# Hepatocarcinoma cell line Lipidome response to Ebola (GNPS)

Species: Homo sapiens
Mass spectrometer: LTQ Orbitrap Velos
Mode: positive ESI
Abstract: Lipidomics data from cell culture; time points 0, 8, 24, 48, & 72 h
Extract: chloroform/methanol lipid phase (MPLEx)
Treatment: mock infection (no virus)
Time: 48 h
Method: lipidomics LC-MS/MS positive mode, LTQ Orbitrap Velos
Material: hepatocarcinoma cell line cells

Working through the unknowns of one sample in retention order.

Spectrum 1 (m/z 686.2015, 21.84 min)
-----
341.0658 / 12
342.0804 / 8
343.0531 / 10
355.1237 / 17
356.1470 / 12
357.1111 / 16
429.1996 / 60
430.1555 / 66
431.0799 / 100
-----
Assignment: Reads as siloxane background ion. A better scan would help confirm this. (p = 0.93)

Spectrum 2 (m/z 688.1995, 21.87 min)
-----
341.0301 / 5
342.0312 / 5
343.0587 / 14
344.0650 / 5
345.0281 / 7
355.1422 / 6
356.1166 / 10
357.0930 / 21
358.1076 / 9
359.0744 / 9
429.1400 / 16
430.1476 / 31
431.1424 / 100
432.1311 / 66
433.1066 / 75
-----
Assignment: Formula candidates: C34H35NNaO13+ (score 0.20, explains 93%). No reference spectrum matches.

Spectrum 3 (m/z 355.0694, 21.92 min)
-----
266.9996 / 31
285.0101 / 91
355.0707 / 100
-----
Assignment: Reads as siloxane background ion. (p = 0.95)

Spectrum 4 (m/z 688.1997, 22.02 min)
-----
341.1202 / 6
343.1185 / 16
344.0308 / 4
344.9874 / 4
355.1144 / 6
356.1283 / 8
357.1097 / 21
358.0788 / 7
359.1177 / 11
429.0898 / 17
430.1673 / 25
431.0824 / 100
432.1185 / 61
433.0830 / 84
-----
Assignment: Formula candidates: C29H39NO16P+ (score 0.25, explains 96%). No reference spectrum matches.

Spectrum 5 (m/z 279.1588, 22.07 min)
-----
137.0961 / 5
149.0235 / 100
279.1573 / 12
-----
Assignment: Main product ions: 149.0235 C8H5O3+, 137.0961 C9H13O+. [M+H]+ of C16H22O4; a weak lead is Dibutyl phthalate, CCCCOC(=O)c1ccccc1C(=O)OCCCC or something close to it. Class: Benzene and substituted derivatives. (p = 0.51).
Ranked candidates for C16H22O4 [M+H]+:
- Dibutyl phthalate, CCCCOC(=O)c1ccccc1C(=O)OCCCC: 51%
- Diisobutyl phthalate, CC(C)COC(=O)c1ccccc1C(=O)OCC(C)C: 7%
- MEHP, CCCCC(CC)COC(=O)c1ccccc1C(=O)O: 5%
- other: 37%

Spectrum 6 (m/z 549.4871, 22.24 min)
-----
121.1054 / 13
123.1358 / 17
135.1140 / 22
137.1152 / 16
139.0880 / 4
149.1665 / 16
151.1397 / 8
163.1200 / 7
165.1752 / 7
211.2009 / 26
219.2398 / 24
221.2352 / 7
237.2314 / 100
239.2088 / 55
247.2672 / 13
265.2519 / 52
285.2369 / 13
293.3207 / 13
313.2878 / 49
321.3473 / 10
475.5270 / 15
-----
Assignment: Main product ions: 293.3207 C21H41+, 265.2519 C18H33O+. Best ion formula, uncertain: C35H65O4+. Much of the strong signal is not assigned to this ion.

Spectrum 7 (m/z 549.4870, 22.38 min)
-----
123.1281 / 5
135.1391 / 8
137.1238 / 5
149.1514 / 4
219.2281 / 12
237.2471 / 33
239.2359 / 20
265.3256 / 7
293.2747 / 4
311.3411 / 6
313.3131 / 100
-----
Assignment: The ion is C35H65O4+. A better scan would help confirm this.

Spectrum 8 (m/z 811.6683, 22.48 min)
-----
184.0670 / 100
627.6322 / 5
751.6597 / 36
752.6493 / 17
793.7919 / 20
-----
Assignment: The ion is C47H92N2O6P+. A better scan would help confirm this. Much of the strong signal is not assigned to this ion.

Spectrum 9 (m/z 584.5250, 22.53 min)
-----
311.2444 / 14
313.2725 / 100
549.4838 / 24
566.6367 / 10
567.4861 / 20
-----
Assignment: The ion is C35H70NO5+. A better scan would help confirm this.

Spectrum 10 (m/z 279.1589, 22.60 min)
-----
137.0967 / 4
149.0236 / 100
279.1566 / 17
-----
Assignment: Assigned ions: 149.0236 C8H5O3+, 137.0967 C9H13O+. [M+H]+ of C16H22O4; a weak lead is Dibutyl phthalate, CCCCOC(=O)c1ccccc1C(=O)OCCCC or something close to it. (p = 0.51).
Ranked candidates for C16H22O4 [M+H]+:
- Dibutyl phthalate, CCCCOC(=O)c1ccccc1C(=O)OCCCC: 51%
- Diisobutyl phthalate, CC(C)COC(=O)c1ccccc1C(=O)OCC(C)C: 7%
- MEHP, CCCCC(CC)COC(=O)c1ccccc1C(=O)O: 5%
- other: 37%

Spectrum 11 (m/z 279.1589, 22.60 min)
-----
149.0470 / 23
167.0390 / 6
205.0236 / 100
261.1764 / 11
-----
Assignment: The ion is C16H23O4+. A better scan would help confirm this. Much of the strong signal is not assigned to this ion.

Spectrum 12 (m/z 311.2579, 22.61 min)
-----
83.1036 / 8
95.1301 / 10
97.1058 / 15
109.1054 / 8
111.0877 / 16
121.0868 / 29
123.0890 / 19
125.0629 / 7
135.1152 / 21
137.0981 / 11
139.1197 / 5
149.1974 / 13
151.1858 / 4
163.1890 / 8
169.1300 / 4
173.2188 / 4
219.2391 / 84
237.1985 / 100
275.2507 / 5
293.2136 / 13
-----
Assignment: The ion is C19H35O3+. A better scan would help confirm this. Much of the strong signal is not assigned to this ion.

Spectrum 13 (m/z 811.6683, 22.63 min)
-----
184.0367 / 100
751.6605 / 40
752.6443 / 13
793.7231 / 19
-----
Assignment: Ion C47H92N2O6P+, likely [M+H]+ of C47H91N2O6P; structure open. Class: Sphingolipids. A better scan would help confirm this. (p = 0.75)

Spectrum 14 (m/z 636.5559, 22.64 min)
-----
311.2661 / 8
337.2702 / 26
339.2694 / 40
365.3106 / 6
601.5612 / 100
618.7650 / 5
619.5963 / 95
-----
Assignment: The ion is C39H74NO5+. A better scan would help confirm this. Much of the strong signal is not assigned to this ion.

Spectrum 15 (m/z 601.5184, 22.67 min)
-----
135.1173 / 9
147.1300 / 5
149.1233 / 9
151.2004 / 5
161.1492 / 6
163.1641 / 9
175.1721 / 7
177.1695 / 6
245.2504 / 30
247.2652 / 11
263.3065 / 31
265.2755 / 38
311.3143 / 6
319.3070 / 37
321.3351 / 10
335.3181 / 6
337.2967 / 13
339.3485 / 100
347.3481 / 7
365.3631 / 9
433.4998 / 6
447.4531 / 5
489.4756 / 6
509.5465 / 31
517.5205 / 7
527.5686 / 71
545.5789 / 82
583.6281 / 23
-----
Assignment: Best ion formula, uncertain: C39H69O4+. Much of the strong signal is not assigned to this ion.

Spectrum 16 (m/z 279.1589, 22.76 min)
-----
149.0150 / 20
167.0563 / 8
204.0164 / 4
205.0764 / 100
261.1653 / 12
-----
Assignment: Best ion formula, uncertain: C16H23O4+. A better scan would help confirm this. Much of the strong signal is not assigned to this ion.

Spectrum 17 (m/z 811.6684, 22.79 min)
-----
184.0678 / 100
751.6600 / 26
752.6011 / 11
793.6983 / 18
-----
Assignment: Best ion formula, uncertain: C47H92N2O6P+.

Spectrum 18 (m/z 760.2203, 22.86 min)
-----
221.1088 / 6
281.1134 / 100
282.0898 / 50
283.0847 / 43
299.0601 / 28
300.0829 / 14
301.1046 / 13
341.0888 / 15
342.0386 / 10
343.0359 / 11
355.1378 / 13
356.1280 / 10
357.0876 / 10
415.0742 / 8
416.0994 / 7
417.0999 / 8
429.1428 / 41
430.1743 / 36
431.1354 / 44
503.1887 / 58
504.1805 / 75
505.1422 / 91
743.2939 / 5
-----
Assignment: Reads as siloxane background ion. A better scan would help confirm this. (p = 0.93)

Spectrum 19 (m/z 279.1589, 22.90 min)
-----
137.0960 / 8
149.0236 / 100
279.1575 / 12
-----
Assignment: Fragments: 149.0236 C8H5O3+, 137.0960 C9H13O+. Ion C16H23O4+, likely [M+H]+ of C16H22O4; structure open. (p = 0.77).
Ranked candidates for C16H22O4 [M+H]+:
- Dibutyl phthalate, CCCCOC(=O)c1ccccc1C(=O)OCCCC: 27%
- Diisobutyl phthalate, CC(C)COC(=O)c1ccccc1C(=O)OCC(C)C: 7%
- Octyl hydrogen phthalate, CCCCCCCCOC(=O)c1ccccc1C(=O)O: 5%
- other: 61%
